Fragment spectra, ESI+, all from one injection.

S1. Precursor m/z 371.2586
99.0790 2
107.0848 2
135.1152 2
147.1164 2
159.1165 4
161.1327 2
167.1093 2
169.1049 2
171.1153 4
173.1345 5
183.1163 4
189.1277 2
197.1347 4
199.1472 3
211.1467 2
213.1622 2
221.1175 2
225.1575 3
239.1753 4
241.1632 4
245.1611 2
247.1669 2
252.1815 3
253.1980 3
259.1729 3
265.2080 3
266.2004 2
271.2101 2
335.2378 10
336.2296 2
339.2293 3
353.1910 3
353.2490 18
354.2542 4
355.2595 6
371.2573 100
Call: Composition C24H35O3+; not identified further. May be an in-source fragment. Retention 269 s.

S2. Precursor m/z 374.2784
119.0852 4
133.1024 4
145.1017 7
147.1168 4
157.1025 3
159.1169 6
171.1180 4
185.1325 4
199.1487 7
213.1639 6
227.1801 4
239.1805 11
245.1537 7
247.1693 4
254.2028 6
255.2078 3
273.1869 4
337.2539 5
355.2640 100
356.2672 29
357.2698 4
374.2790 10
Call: Formula candidates: C22H36N3O2+ (score 0.74, explains 97%). The first would be C22H35N3O2 as [M+H]+. Under C22H36N3O2+: fragments: 247.1693 C16H23O2+, 245.1537 C16H21O2+, 239.1805 C18H23+, 213.1639 C16H21+, 199.1487 C15H19+, 185.1325 C14H17+, 159.1169 C12H15+, 147.1168 C11H15+, 145.1017 C11H13+. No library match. Retention 271 s.

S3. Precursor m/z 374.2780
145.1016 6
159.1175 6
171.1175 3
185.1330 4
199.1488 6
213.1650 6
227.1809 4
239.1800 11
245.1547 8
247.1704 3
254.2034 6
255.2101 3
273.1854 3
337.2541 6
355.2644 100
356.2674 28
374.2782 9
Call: Formula candidates: C22H36N3O2+ (score 0.72, explains 97%). The first would be C22H35N3O2 as [M+H]+. Under C22H36N3O2+: peaks explained: 245.1547 C16H21O2+, 239.1800 C18H23+, 227.1809 C17H23+, 213.1650 C16H21+, 199.1488 C15H19+, 185.1330 C14H17+, 159.1175 C12H15+, 145.1016 C11H13+. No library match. Retention 272 s.

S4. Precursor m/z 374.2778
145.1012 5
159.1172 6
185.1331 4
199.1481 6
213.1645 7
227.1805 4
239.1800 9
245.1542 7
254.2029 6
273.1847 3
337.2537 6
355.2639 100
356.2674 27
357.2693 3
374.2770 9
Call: Formula candidates: C22H36N3O2+ (score 0.67, explains 94%). The first would be C22H35N3O2 as [M+H]+. Under C22H36N3O2+: main product ions: 245.1542 C16H21O2+, 239.1800 C18H23+, 227.1805 C17H23+, 213.1645 C16H21+, 199.1481 C15H19+, 185.1331 C14H17+, 159.1172 C12H15+, 145.1012 C11H13+. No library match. Retention 273 s.

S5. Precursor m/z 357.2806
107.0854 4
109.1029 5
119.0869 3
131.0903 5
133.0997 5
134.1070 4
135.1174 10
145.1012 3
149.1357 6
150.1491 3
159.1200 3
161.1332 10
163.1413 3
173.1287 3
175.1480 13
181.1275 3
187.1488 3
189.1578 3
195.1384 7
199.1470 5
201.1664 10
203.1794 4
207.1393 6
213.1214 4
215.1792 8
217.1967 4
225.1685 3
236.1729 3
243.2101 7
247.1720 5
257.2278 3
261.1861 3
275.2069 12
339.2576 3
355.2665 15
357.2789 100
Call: Ion formula probably C24H37O2+. Retention 281 s.

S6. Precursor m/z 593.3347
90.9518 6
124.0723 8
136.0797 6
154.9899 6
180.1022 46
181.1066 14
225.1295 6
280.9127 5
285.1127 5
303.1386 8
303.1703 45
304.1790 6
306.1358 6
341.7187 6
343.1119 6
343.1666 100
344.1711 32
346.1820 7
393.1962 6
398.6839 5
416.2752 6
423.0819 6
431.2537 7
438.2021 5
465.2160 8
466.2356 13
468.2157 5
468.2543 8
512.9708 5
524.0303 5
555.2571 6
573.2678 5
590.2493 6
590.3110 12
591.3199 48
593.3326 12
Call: Tentatively Urobilinogen, CCC1=C(C)C(Cc2[nH]c(Cc3[nH]c(CC4NC(=O)C(C)=C4CC)c(C)c3CCC(=O)O)c(CCC(=O)O)c2C)NC1=O (C33H44N4O6, [M+H]+). Likely class: Tetrapyrroles and derivatives. (p = 0.58). Retention 282 s.
Possible structures for C33H44N4O6 [M+H]+ (probability): Urobilinogen, CCC1=C(C)C(Cc2[nH]c(Cc3[nH]c(CC4NC(=O)C(C)=C4CC)c(C)c3CCC(=O)O)c(CCC(=O)O)c2C)NC1=O (0.58); CCC1=C(C)C(Cc2[nH]c(Cc3[nH]c(CC4NC(=O)C(CC)=C4C)c(C)c3CCC(=O)O)c(CCC(=O)O)c2C)NC1=O (0.05); none of these (0.37)
Peaks: 593.3326 precursor; 468.2543 C31H34NO3+; 438.2021 C24H28N3O5+; 431.2537 C24H35N2O5+; 416.2752 C20H38N3O6+; 346.1820 C23H24NO2+; 343.1666 C19H23N2O4+; 303.1703 C17H23N2O3+; 303.1386 C21H19O2+; 180.1022 C10H14NO2+

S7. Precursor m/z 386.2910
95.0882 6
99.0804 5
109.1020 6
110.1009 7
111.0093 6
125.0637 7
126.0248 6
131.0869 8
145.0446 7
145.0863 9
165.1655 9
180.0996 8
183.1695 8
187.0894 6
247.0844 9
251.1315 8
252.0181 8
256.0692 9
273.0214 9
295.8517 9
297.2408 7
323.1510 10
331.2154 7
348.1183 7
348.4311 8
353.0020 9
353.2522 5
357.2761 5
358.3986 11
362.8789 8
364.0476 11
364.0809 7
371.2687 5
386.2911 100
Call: Composition C21H40NO5+; not identified further. A better scan would help confirm this. Retention 285 s.

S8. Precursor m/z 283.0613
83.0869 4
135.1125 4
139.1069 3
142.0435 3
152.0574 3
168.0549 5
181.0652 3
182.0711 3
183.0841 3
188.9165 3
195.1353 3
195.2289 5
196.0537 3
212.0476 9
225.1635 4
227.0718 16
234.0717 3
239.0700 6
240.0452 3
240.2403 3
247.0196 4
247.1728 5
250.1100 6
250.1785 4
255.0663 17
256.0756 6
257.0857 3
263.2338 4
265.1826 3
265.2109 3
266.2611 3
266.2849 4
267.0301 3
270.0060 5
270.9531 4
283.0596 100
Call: Ion formula probably C16H11O5+. Retention 285 s.

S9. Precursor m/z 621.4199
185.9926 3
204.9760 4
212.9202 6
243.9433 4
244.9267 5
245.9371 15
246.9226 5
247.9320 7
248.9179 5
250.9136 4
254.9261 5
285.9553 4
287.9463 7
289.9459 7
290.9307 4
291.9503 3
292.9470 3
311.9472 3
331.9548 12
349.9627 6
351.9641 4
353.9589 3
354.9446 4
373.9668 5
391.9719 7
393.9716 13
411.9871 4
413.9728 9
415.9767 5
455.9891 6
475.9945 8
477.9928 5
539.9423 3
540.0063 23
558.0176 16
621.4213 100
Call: Composition C30H62NaO11+; not identified further. Another ion of the same compound would help confirm this. Retention 292 s.

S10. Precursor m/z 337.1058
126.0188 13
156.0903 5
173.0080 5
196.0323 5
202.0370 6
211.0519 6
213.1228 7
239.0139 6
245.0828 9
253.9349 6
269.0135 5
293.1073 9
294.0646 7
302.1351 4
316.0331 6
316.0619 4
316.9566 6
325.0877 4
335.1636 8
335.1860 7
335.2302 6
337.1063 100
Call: Composition C20H17O5+; not identified further. A better scan would help confirm this. Retention 307 s.

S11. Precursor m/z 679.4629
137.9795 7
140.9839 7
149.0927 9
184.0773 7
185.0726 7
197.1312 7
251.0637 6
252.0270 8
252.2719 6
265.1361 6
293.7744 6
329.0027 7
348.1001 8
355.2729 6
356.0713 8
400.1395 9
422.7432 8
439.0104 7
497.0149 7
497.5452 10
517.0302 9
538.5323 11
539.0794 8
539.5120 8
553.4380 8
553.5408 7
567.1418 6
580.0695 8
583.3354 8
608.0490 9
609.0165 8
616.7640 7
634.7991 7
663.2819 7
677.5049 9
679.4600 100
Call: Ion formula probably C33H68NaO12+. Another ion of the same compound would help confirm this. Retention 307 s.

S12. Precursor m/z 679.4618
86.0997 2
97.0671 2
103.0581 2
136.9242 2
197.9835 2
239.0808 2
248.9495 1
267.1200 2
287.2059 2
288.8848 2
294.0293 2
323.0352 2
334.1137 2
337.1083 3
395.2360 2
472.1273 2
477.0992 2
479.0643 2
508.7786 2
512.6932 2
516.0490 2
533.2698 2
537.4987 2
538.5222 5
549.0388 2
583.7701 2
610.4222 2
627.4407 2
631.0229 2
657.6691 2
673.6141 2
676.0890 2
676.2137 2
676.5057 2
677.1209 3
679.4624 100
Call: Ion formula probably C33H68NaO12+. Another ion of the same compound would help confirm this. Retention 309 s.

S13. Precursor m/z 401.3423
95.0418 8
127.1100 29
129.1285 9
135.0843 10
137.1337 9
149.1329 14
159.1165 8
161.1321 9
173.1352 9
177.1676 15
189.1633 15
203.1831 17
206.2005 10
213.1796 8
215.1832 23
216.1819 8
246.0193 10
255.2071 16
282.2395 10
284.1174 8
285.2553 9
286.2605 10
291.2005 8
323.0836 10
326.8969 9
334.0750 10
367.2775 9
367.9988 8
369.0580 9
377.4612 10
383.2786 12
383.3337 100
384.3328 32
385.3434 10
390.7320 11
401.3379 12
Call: Composition C27H45O2+; not identified further. Some main peaks are unassigned, so the spectrum may be mixed. Retention 317 s.

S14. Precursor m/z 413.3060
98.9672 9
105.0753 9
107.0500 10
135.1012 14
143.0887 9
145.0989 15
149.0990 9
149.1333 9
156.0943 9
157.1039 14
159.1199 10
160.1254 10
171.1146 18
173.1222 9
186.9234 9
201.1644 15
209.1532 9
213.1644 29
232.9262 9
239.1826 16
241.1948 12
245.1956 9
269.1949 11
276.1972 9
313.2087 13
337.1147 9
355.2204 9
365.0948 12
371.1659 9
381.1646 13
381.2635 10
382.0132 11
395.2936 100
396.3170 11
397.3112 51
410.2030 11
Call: Losses from the precursor: H2O to 395.2936. Formula candidates: C27H41O3+ (score 0.93, explains 48%). Under C27H41O3+: peaks explained: 395.2936 C27H39O2+, 241.1948 C18H25+, 213.1644 C16H21+, 209.1532 C13H21O2+, 201.1644 C15H21+, 149.1333 C11H17+, 135.1012 C6H15O3+, 107.0500 C7H7O+. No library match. Retention 321 s.

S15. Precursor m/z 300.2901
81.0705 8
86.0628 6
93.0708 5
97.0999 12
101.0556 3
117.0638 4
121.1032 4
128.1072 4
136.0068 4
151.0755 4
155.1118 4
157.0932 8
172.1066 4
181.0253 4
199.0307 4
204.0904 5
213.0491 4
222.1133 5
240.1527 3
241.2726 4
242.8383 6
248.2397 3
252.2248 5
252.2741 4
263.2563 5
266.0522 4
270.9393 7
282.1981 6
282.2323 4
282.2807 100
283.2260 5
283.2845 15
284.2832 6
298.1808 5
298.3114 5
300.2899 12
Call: C18H38NO2+; most likely C18H37NO2 as [M+H]+. No structure assigned. (p = 0.78). Retention 323 s.
Peaks: 300.2899 precursor; 282.2807 C18H36NO+ (H2O lost); 128.1072 C7H14NO+; 97.0999 C7H13+; 93.0708 C7H9+; 81.0705 C6H9+

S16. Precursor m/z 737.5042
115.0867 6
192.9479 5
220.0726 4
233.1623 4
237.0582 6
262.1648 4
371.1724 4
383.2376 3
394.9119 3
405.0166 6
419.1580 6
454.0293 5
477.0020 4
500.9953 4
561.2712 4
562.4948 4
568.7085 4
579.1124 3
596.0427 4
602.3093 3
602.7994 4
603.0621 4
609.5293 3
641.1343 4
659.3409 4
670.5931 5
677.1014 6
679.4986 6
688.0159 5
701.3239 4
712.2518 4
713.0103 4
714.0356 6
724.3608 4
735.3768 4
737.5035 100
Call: Composition C36H74NaO13+; not identified further. Another ion of the same compound would help confirm this. Retention 324 s.

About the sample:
Organism or sample type: Homo sapiens
Mass spectrometer: impact
Study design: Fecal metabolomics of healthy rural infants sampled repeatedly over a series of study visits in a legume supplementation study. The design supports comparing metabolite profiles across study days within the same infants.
Time: day 18
Method: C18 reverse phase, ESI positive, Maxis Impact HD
Material: feces
Extract: ethanol-water (9:1)
Clinical group: healthy
Study: Malawi Legume Study
